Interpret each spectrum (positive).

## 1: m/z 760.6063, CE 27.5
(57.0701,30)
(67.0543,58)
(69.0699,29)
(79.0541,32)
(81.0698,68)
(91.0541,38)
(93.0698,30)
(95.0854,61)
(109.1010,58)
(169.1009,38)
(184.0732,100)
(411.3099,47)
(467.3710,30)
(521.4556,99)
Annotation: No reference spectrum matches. No confident formula. Small ions: 169.1009 C13H13+, 109.1010 C8H13+, 95.0854 C7H11+, 93.0698 C7H9+, 91.0541 C7H7+, 81.0698 C6H9+, 79.0541 C6H7+, 69.0699 C5H9+, 67.0543 C5H7+, 57.0701 C4H9+. Often a marker: 91.0541 (benzyl or tropylium); isomers are possible.

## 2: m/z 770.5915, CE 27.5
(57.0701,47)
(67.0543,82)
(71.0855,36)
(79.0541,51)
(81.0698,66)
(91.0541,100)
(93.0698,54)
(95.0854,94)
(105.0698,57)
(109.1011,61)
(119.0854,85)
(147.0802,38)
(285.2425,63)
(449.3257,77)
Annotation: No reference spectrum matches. No confident formula. Small ions: 119.0854 C9H11+, 109.1011 C8H13+, 105.0698 C8H9+, 95.0854 C7H11+, 93.0698 C7H9+, 91.0541 C7H7+, 81.0698 C6H9+, 79.0541 C6H7+, 71.0855 C5H11+, 67.0543 C5H7+, 57.0701 C4H9+. Often a marker: 91.0541 (benzyl or tropylium); isomers are possible.

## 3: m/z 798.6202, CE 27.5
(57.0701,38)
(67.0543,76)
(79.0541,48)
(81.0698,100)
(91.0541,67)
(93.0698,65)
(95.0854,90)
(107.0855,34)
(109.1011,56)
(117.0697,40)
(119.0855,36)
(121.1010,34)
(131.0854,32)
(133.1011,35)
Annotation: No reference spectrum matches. No confident formula. Small ions: 133.1011 C10H13+, 131.0854 C10H11+, 119.0855 C9H11+, 117.0697 C9H9+, 109.1011 C8H13+, 107.0855 C8H11+, 95.0854 C7H11+, 93.0698 C7H9+, 91.0541 C7H7+, 81.0698 C6H9+, 79.0541 C6H7+, 67.0543 C5H7+, 57.0701 C4H9+. Often a marker: 91.0541 (benzyl or tropylium); isomers are possible.

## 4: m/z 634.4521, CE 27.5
(57.0701,14) [C4H9+]
(67.0543,53) [C5H7+]
(79.0542,16) [C6H7+]
(81.0698,16) [C6H9+]
(93.0698,12) [C7H9+]
(95.0854,24) [C7H11+]
(107.0854,13) [C8H11+]
(109.1011,100) [C8H13+]
(111.0802,15) [C7H11O+]
(155.1065,14) [C9H15O2+]
(173.1170,19) [C9H17O3+]
(184.0732,14)
(383.2417,70)
(411.3100,78) [C24H43O5+]
Annotation: Best ion formula, uncertain: C33H64NO10+.

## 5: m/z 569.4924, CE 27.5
(81.0698,23) [C6H9+]
(95.0490,89) [C6H7O+]
(95.0854,28) [C7H11+]
(109.0646,25) [C7H9O+]
(109.1010,34) [C8H13+]
(119.0854,25) [C9H11+]
(159.1167,24) [C12H15+]
(197.1323,34) [C15H17+]
(211.1480,30) [C16H19+]
(215.1790,24) [C16H23+]
(267.2103,100) [C20H27+]
(285.2201,43) [C20H29O+]
(353.1952,39)
(411.3098,26)
Annotation: Best ion formula, uncertain: C38H65O3+.

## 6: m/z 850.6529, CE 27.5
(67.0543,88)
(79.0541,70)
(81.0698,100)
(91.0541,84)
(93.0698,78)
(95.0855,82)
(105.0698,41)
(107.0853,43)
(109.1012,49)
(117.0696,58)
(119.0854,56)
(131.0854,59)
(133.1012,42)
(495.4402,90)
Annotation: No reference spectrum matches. No confident formula. Small ions: 133.1012 C10H13+, 131.0854 C10H11+, 119.0854 C9H11+, 117.0696 C9H9+, 109.1012 C8H13+, 107.0853 C8H11+, 105.0698 C8H9+, 95.0855 C7H11+, 93.0698 C7H9+, 91.0541 C7H7+, 81.0698 C6H9+, 79.0541 C6H7+, 67.0543 C5H7+. Often a marker: 91.0541 (benzyl or tropylium); isomers are possible.

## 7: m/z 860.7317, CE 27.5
(67.0543,100) [C5H7+]
(79.0541,41) [C6H7+]
(81.0698,85) [C6H9+]
(91.0542,89) [C7H7+]
(93.0698,44) [C7H9+]
(95.0854,79) [C7H11+]
(105.0698,42) [C8H9+]
(107.0854,30) [C8H11+]
(109.1011,71) [C8H13+]
(117.0697,39) [C9H9+]
(119.0853,50) [C9H11+]
(121.1010,37)
(133.1010,37) [C10H13+]
(549.4872,81) [C35H65O4+]
Annotation: Best ion formula, uncertain: C53H98NO7+.

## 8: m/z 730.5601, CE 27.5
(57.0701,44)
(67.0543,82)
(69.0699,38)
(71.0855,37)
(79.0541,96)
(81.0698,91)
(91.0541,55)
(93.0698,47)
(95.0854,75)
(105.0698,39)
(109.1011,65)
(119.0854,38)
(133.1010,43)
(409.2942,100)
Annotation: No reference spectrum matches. Tentative formulas, best first: C44H76NO7+, score 0.76. Top candidate: [M+H]+ of C44H75NO7. If C44H76NO7+: fragments: 409.2942 C24H41O5+, 133.1010 C10H13+, 119.0854 C9H11+, 109.1011 C8H13+, 105.0698 C8H9+, 95.0854 C7H11+, 93.0698 C7H9+, 91.0541 C7H7+, 81.0698 C6H9+, 79.0541 C6H7+, 71.0855 C5H11+, 69.0699 C5H9+, 67.0543 C5H7+, 57.0701 C4H9+.

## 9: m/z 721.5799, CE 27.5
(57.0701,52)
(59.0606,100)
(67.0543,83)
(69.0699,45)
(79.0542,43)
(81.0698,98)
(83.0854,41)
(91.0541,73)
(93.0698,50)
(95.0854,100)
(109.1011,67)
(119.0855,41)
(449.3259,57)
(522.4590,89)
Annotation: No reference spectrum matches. No confident formula. Small ions: 119.0855 C9H11+, 109.1011 C8H13+, 95.0854 C7H11+, 93.0698 C7H9+, 91.0541 C7H7+, 83.0854 C6H11+, 81.0698 C6H9+, 79.0542 C6H7+, 69.0699 C5H9+, 67.0543 C5H7+, 59.0606 C2H7N2+, 57.0701 C4H9+. Often a marker: 91.0541 (benzyl or tropylium); isomers are possible.

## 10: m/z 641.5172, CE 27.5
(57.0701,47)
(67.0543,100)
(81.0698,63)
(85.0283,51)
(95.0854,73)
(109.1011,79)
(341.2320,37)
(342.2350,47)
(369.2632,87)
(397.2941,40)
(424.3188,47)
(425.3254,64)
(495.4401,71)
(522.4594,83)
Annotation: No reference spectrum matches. No confident formula. Small ions: 109.1011 C8H13+, 95.0854 C7H11+, 85.0283 C4H5O2+, 81.0698 C6H9+, 67.0543 C5H7+, 57.0701 C4H9+.

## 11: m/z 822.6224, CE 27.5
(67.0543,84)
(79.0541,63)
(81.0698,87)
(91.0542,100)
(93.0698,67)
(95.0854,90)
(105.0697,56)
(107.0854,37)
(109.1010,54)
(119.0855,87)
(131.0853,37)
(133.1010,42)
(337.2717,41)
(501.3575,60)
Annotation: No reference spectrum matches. No confident formula. Small ions: 133.1010 C10H13+, 131.0853 C10H11+, 119.0855 C9H11+, 109.1010 C8H13+, 107.0854 C8H11+, 105.0697 C8H9+, 95.0854 C7H11+, 93.0698 C7H9+, 91.0542 C7H7+, 81.0698 C6H9+, 79.0541 C6H7+, 67.0543 C5H7+. Often a marker: 91.0542 (benzyl or tropylium); isomers are possible.

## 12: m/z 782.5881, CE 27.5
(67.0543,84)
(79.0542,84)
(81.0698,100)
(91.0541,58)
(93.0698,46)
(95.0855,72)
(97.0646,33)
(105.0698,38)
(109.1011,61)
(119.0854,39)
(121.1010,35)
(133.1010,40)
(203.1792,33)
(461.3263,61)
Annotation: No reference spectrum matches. No confident formula. Small ions: 133.1010 C10H13+, 119.0854 C9H11+, 109.1011 C8H13+, 105.0698 C8H9+, 97.0646 C6H9O+, 95.0855 C7H11+, 93.0698 C7H9+, 91.0541 C7H7+, 81.0698 C6H9+, 79.0542 C6H7+, 67.0543 C5H7+. Often a marker: 91.0541 (benzyl or tropylium); isomers are possible.

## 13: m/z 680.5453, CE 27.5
(57.0701,17) [C4H9+]
(67.0543,39) [C5H7+]
(79.0541,25) [C6H7+]
(81.0698,56) [C6H9+]
(83.0854,20) [C6H11+]
(93.0698,27) [C7H9+]
(95.0854,34) [C7H11+]
(109.1011,26) [C8H13+]
(133.1010,22) [C10H13+]
(195.1378,26) [C12H19O2+]
(407.2808,20)
(451.3414,100) [C27H47O5+]
(463.3028,51)
(521.4557,20) [C33H61O4+]
Annotation: C40H74NO7+; most likely C40H70O7 as [M+NH4]+. No structure assigned.
Ranked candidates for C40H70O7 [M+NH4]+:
  CCC=CCCOC(CCCCC(=O)OCC(CO)COC(=O)CCCCCCCC=CCC=CCCCCC)OCCC=CCC (14%)
  CCCC=CCCOC(CCC(=O)OCC(CO)COC(=O)CCCCCCCC=CCC=CCCCCC)OCCC=CCCC (4%)
  not listed (82%)

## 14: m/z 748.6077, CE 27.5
(67.0543,56) [C5H7+]
(79.0541,24) [C6H7+]
(81.0698,86) [C6H9+]
(83.0854,28) [C6H11+]
(93.0698,38) [C7H9+]
(95.0854,78) [C7H11+]
(107.0854,31) [C8H11+]
(109.1011,38) [C8H13+]
(121.1011,26)
(133.1010,24) [C10H13+]
(195.1378,26) [C12H19O2+]
(451.3413,100) [C27H47O5+]
(519.4404,76) [C33H59O4+]
(531.4037,62) [C33H55O5+]
Annotation: Best ion formula, uncertain: C45H82NO7+.

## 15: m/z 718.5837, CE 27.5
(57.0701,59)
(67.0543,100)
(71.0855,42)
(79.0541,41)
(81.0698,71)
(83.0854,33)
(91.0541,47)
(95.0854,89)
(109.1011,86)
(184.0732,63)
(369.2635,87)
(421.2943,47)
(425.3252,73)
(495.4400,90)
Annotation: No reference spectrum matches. No confident formula. Small ions: 109.1011 C8H13+, 95.0854 C7H11+, 91.0541 C7H7+, 83.0854 C6H11+, 81.0698 C6H9+, 79.0541 C6H7+, 71.0855 C5H11+, 67.0543 C5H7+, 57.0701 C4H9+. Often a marker: 91.0541 (benzyl or tropylium); isomers are possible.
